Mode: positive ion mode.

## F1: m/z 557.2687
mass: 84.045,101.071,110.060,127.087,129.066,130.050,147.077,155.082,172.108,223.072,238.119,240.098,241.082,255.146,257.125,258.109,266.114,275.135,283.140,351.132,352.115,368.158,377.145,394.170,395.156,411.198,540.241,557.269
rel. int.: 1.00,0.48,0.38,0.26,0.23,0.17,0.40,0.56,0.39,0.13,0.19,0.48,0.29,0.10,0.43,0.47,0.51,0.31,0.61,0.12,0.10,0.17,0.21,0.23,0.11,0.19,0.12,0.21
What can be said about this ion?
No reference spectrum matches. Tentative formulas, best first: C21H41N4O13+ 0.46; C26H41N2O11+ 0.21. Precursor loses NH3 to 540.241. Fragments with one fitting formula: 172.108 C7H14N3O2+, 147.077 C5H11N2O3+, 130.050 C5H8NO3+, 101.071 C4H9N2O+, 84.045 C4H6NO+. Often a marker: 84.045 (glutamate or glutamine fragment); isomers are possible. RT = 1.1 min

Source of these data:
Source given for the study: Cyanobacteria
MS platform: Q Exactive
Study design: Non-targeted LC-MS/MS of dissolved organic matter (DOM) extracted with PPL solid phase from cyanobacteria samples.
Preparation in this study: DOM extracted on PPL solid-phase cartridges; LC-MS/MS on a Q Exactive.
Material: dissolved organic matter PPL extract
Extract: PPL solid phase extraction
Data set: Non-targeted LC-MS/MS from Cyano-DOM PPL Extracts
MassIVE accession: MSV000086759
